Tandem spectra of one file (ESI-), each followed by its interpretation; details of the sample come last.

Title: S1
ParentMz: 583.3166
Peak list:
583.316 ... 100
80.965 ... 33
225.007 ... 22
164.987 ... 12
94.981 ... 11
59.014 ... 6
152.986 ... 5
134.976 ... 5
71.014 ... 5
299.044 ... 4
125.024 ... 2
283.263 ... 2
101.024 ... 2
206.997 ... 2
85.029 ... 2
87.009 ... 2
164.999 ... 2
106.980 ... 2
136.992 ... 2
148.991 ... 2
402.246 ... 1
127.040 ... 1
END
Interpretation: A weak lead: SQMG 18:0, C27H52O11S, [M-H]-. Estimated probability 0.53. CE 27.5.
Fragment ions: 59.014: C2H3O2-; 71.014: C3H3O2-; 80.965: HO3S-; 85.029: C4H5O2-; 87.009: C3H3O3-; 94.981: CH3O3S-; 101.024: C4H5O3-; 106.980: C2H3O3S-; 125.024: C6H5O3-; 134.976: C3H3O4S-; 136.992: C3H5O4S-; 148.991: C4H5O4S-; 152.986: C3H5O5S-; 164.987: C4H5O5S-; 206.997: C6H7O6S-; 225.007: C6H9O7S-; 299.044: C9H15O9S-; 583.316: precursor

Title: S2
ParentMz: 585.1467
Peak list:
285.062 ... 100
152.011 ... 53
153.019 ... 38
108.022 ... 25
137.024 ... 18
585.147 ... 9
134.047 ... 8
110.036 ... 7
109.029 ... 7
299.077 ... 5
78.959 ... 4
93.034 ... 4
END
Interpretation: By mass alone: 134.047 C5H4N5-, 110.036 C4H4N3O-, 109.029 C6H5O2-. Formula candidates: C20H26N8O11P- 0.31; C18H29N6O14S- 0.27. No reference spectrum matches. CE 27.5.

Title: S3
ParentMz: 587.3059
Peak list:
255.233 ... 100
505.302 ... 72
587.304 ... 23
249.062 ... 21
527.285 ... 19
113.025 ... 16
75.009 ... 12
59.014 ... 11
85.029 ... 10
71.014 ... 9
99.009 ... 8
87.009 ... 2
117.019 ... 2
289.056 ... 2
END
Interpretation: Precursor loses C2H4O2 to 527.285. By mass alone: 113.025 C5H5O3-, 99.009 C4H3O3-, 85.029 C4H5O2-, 75.009 C2H3O3-, 71.014 C3H3O2-, 59.014 C2H3O2-. No confident formula. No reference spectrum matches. CE 27.5.

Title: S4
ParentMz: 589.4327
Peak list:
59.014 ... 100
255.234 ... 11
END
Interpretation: By mass alone: 59.014 C2H3O2-. Formula candidates: C33H57N4O5- 0.09. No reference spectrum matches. CE 27.5.

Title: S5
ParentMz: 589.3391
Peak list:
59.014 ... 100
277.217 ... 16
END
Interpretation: Best ion formula, uncertain: C33H49O9-. Estimated probability 0.81. CE 27.5.
Fragment ions: 59.014: C2H3O2-; 277.217: C18H29O2-

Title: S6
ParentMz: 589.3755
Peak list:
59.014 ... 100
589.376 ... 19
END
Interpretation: Best ion formula, uncertain: C34H53O8-. Estimated probability 0.83. CE 27.5.
Fragment ions: 59.014: C2H3O2-; 589.376: precursor

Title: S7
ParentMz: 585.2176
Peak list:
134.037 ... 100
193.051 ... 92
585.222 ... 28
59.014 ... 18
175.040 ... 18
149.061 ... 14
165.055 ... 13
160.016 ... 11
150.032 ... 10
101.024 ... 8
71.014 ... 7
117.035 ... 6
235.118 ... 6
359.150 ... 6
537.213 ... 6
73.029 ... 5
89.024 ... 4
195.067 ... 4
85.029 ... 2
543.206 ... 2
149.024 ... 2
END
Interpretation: Ion C27H37O14-, likely [M-H]- of C27H38O14; structure open. Estimated probability 0.75. CE 27.5.
Fragment ions: 59.014: C2H3O2-; 71.014: C3H3O2-; 73.029: C3H5O2-; 89.024: C3H5O3-; 101.024: C4H5O3-; 117.035: C8H5O-; 134.037: C8H6O2-•; 149.061: C9H9O2-; 150.032: C8H6O3-•; 165.055: C9H9O3-; 175.040: C10H7O3-; 193.051: C10H9O4-; 235.118: C10H19O6-; 359.150: C20H23O6-; 585.222: precursor

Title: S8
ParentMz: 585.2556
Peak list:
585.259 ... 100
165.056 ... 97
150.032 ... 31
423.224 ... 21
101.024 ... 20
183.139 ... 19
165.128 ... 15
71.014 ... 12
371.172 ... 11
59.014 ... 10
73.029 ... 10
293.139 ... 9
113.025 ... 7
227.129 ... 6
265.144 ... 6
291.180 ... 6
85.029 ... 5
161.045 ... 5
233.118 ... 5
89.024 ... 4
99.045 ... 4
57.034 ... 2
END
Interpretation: Best ion formula, uncertain: C28H41O13-. Estimated probability 0.89. CE 27.5.
Fragment ions: 59.014: C2H3O2-; 71.014: C3H3O2-; 73.029: C3H5O2-; 85.029: C4H5O2-; 89.024: C3H5O3-; 99.045: C5H7O2-; 101.024: C4H5O3-; 113.025: C5H5O3-; 150.032: C8H6O3-•; 161.045: C6H9O5-; 165.056: C9H9O3-; 165.128: C11H17O-; 183.139: C11H19O2-; 227.129: C12H19O4-; 233.118: C14H17O3-; 293.139: C16H21O5-; 371.172: C18H27O8-; 423.224: C19H35O10-; 585.259: precursor

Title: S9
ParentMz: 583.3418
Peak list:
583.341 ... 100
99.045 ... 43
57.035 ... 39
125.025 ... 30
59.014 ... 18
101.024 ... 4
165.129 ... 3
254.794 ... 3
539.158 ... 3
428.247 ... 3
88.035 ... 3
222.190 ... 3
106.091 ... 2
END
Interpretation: By mass alone: 165.129 C11H17O-, 125.025 C6H5O3-, 101.024 C4H5O3-, 99.045 C5H7O2-, 59.014 C2H3O2-, 57.035 C3H5O-. Formula candidates: C38H47O5- 0.50; C30H51N2O7S- 0.46. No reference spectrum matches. CE 27.5.

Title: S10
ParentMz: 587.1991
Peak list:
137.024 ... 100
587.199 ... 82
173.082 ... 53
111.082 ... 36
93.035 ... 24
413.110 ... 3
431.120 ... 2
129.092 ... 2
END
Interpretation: Formula candidates: C26H35O15- 0.82; C37H32O5P- 0.09. If C26H35O15-: main product ions: 173.082 C8H13O4-, 137.024 C7H5O3-, 111.082 C7H11O-, 93.035 C6H5O-. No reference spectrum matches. CE 27.5.

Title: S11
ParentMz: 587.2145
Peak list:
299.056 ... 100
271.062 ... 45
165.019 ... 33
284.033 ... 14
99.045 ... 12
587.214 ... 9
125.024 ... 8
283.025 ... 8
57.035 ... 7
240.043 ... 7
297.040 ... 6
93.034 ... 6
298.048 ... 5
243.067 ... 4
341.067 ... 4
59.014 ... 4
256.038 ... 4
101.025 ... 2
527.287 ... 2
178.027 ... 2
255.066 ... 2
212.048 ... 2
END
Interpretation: By mass alone: 125.024 C6H5O3-, 99.045 C5H7O2-, 93.034 C6H5O-, 57.035 C3H5O-. Formula candidates: C30H35O12- 0.49. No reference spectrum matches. CE 27.5.

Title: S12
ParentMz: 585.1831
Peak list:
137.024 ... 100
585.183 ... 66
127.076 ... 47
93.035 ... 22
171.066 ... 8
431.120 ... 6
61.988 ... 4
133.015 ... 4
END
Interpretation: Best ion formula, uncertain: C26H33O15-. Estimated probability 0.88. CE 27.5.
Fragment ions: 93.035: C6H5O-; 127.076: C7H11O2-; 133.015: C4H5O5-; 137.024: C7H5O3-; 171.066: C8H11O4-; 431.120: C18H23O12-; 585.183: precursor

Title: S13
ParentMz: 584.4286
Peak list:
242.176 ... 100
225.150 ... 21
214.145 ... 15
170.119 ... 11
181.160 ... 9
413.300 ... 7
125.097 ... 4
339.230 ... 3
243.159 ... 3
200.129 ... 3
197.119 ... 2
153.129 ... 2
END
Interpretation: By mass alone: 170.119 C9H16NO2-. Formula candidates: C31H58N3O7- 0.29. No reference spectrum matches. CE 27.5.

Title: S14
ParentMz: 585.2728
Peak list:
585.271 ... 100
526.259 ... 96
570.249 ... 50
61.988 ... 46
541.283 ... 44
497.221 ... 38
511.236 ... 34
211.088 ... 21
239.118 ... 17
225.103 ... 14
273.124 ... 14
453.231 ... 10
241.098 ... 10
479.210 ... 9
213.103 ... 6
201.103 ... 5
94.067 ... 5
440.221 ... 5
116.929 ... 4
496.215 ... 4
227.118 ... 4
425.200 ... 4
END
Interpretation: Best ion formula, uncertain: C33H37N4O6-. Likely class: Tetrapyrroles and derivatives. Estimated probability 0.83. CE 27.5.
Fragment ions: 94.067: C6H8N-; 201.103: C12H13N2O-; 211.088: C13H11N2O-; 213.103: C13H13N2O-; 225.103: C14H13N2O-; 241.098: C14H13N2O2-; 273.124: C15H17N2O3-; 453.231: C28H29N4O2-; 479.210: C29H27N4O3-; 496.215: C31H30NO5- (loss of C2H7N3O); 497.221: C29H29N4O4- (loss of C4H8O2); 511.236: C30H31N4O4- (loss of C3H6O2); 541.283: C32H37N4O4- (loss of CO2); 570.249: C32H34N4O6-•; 585.271: precursor

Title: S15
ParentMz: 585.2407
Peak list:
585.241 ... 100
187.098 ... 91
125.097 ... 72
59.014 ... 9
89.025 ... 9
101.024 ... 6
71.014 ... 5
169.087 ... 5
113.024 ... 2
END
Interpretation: Formula candidates: C24H41O16- 0.90. If C24H41O16-: fragment formulas: 187.098 C9H15O4-, 169.087 C9H13O3-, 125.097 C8H13O-, 101.024 C4H5O3-, 89.025 C3H5O3-, 71.014 C3H3O2-, 59.014 C2H3O2-. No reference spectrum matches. CE 27.5.

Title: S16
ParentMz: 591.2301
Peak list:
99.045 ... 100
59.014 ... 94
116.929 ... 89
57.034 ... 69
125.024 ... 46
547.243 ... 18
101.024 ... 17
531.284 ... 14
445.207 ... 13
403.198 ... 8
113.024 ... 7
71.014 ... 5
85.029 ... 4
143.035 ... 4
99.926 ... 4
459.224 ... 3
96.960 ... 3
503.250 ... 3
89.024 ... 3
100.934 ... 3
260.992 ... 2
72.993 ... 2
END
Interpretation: Best ion formula, uncertain: C26H39O15-. Estimated probability 0.83. CE 27.5.
Fragment ions: 57.034: C3H5O-; 59.014: C2H3O2-; 71.014: C3H3O2-; 85.029: C4H5O2-; 99.045: C5H7O2-; 101.024: C4H5O3-; 113.024: C5H5O3-; 125.024: C6H5O3-; 143.035: C6H7O4-; 403.198: C19H31O9-; 445.207: C21H33O10-

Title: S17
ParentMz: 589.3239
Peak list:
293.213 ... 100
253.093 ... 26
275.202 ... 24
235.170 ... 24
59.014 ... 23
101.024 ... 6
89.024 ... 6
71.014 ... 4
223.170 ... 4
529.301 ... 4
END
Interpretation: A weak lead: MGMG 19:3;O, C28H48O10, [M+HCOO]-. Estimated probability 0.53. CE 27.5.
Fragment ions: 59.014: C2H3O2-; 89.024: C3H5O3-; 101.024: C4H5O3-; 235.170: C15H23O2-; 253.093: C9H17O8-; 275.202: C18H27O2-; 293.213: C18H29O3-

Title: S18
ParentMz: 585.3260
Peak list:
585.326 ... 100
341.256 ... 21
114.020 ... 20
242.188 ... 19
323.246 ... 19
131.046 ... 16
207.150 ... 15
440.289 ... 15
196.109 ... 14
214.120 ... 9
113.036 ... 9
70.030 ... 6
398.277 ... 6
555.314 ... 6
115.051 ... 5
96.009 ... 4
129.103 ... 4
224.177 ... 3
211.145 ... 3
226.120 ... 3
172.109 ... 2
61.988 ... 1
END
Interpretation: Best ion formula, uncertain: C26H45N6O9-. Estimated probability 0.65. CE 27.5.
Fragment ions: 70.030: C3H4NO-; 96.009: C4H2NO2-; 113.036: C4H5N2O2-; 114.020: C4H4NO3-; 115.051: C4H7N2O2-; 129.103: C6H13N2O-; 131.046: C4H7N2O3-; 172.109: C7H14N3O2-; 196.109: C9H14N3O2-; 207.150: C12H19N2O-; 214.120: C9H16N3O3-; 224.177: C12H22N3O-; 226.120: C10H16N3O3-; 242.188: C12H24N3O2-; 323.246: C17H31N4O2-; 341.256: C17H33N4O3-; 555.314: C25H43N6O8- (loss of CH2O); 585.326: precursor
Candidates for C26H46N6O9 [M-H]-, with the chance of each: 0.09 CCC(C)C(N)C(=O)NC(CC(C)C)C(=O)NC(CC(=O)O)C(=O)NC(CC(N)=O)C(=O)NC(CC(C)C)C(=O)O; 0.08 CCC(C)C(NC(=O)C(N)CC(C)C)C(=O)NC(C(=O)NC(C)C(=O)NCC(=O)NC(CC(=O)O)C(=O)O)C(C)C; 0.03 CCC(C)C(NC(=O)C(NC(=O)C(N)CCC(=O)O)C(C)C)C(=O)NC(C(=O)NC(CC(N)=O)C(=O)O)C(C)CC (in silico); 0.03 CCC(C)C(N)C(=O)NC(CC(C)C)C(=O)NC(C(=O)NC(CCC(=O)O)C(=O)NC(CC(N)=O)C(=O)O)C(C)C (in silico); 0.77 something else

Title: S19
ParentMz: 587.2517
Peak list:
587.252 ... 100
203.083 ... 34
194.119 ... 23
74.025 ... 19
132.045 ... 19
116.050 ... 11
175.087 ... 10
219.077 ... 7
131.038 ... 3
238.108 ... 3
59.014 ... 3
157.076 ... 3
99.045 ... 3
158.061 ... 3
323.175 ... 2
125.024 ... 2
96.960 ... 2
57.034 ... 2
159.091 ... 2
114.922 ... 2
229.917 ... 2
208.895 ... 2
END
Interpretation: By mass alone: 116.050 C8H6N-, 99.045 C5H7O2-, 74.025 C2H4NO2-, 59.014 C2H3O2-, 57.034 C3H5O-. No confident formula. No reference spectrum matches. CE 27.5.

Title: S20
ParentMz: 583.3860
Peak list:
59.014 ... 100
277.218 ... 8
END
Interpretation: Best ion formula, uncertain: C32H55O9-. Estimated probability 0.60. CE 27.5.
Fragment ions: 59.014: C2H3O2-; 277.218: C18H29O2-

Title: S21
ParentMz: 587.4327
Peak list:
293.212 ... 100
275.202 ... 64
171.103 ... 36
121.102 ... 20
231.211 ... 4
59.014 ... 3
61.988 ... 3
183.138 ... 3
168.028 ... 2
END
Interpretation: The ion at 293.212 would be the monomer if this is a proton-bound dimer. Formula candidates: C36H59O6- 0.64. Top candidate: [M-H]- of C36H60O6. If C36H59O6-: main product ions: 293.212 C18H29O3-, 275.202 C18H27O2-, 231.211 C17H27-, 171.103 C9H15O3-, 121.102 C9H13-. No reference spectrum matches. CE 27.5.

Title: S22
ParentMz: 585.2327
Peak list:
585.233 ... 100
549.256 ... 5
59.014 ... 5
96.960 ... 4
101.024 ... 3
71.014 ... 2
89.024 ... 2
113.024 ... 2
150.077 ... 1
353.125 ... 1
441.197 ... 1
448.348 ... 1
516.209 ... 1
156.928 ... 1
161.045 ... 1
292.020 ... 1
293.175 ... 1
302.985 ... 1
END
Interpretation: Precursor loses HCl to 549.256. By mass alone: 113.024 C5H5O3-, 101.024 C4H5O3-, 89.024 C3H5O3-, 71.014 C3H3O2-, 59.014 C2H3O2-. No confident formula. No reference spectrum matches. CE 27.5.

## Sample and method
Organism listed for the study: Astragalus membranaceus
Mass spectrometer: Q Exactive
Project: Reference metabolome of Astragalus membranaceus, several tissues, redundant spectra removed
